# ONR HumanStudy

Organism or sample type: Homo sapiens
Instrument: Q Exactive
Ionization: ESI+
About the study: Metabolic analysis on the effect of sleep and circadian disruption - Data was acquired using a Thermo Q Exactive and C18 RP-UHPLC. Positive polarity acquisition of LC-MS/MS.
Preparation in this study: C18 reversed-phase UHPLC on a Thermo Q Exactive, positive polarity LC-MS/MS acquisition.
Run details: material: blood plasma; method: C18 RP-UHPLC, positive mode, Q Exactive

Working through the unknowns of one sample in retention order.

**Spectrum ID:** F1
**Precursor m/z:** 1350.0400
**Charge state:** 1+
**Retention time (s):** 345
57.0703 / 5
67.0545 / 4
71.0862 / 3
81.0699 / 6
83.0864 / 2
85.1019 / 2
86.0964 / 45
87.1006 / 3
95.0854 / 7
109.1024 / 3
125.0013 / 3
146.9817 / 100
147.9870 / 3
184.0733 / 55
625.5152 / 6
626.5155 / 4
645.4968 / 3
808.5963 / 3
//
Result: Small ions: 95.0854 C7H11+, 86.0964 C5H12N+, 81.0699 C6H9+.

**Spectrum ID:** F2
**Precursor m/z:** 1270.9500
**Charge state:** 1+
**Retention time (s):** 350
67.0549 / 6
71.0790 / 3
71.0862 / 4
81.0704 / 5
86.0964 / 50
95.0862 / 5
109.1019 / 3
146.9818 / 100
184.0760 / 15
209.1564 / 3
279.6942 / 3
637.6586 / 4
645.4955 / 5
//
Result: Small ions: 86.0964 C5H12N+, 67.0549 C5H7+.

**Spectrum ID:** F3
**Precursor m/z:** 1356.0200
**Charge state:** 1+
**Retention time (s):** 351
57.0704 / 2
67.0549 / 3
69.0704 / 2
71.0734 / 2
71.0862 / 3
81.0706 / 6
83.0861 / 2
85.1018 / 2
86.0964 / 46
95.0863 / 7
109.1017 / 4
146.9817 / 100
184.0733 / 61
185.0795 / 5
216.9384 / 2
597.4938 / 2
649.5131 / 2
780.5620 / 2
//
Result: Small ions: 95.0863 C7H11+, 86.0964 C5H12N+, 81.0706 C6H9+.

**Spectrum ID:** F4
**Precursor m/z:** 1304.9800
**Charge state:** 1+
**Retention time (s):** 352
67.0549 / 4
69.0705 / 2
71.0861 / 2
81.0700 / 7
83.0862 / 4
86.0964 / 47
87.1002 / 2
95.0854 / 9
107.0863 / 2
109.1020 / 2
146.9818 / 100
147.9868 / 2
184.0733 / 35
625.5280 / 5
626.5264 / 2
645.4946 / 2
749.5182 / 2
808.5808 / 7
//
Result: Small ions: 95.0854 C7H11+, 86.0964 C5H12N+, 81.0700 C6H9+.

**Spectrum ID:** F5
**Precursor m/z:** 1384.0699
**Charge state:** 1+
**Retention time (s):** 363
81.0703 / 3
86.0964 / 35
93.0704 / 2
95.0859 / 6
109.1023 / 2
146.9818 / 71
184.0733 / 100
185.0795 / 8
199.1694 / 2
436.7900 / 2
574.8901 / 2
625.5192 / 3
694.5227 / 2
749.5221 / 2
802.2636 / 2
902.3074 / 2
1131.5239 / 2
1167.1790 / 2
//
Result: Small ions: 95.0859 C7H11+, 86.0964 C5H12N+.

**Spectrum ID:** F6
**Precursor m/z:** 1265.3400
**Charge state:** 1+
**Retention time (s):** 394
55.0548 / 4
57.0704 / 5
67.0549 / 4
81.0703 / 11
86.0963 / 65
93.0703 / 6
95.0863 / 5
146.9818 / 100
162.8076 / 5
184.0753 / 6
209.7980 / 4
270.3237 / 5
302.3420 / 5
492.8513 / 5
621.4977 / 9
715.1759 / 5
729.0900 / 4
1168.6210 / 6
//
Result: Small ions: 95.0863 C7H11+, 93.0703 C7H9+, 86.0963 C5H12N+, 81.0703 C6H9+.

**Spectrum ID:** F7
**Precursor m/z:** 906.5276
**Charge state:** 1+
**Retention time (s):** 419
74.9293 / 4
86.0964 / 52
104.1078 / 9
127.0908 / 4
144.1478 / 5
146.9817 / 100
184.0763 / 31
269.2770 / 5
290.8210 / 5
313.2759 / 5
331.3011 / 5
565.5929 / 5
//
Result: Small ions: 104.1078 C5H14NO+, 86.0964 C5H12N+. Often a marker: 86.0964 (leucine or isoleucine immonium); isomers are possible.

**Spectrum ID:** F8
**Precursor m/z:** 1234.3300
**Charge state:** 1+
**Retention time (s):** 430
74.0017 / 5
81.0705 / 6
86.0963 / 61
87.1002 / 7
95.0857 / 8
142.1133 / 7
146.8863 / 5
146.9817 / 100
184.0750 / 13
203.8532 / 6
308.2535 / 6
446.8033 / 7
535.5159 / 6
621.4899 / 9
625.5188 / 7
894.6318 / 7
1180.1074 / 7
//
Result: Small ions: 95.0857 C7H11+, 86.0963 C5H12N+, 81.0705 C6H9+.

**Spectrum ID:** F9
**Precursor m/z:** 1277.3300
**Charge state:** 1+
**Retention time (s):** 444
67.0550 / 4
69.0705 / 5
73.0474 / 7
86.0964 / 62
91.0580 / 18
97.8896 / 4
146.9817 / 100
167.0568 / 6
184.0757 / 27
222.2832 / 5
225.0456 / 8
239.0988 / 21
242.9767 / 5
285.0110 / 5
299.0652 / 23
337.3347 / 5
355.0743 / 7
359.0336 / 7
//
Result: Small ions: 86.0964 C5H12N+, 69.0705 C5H9+.
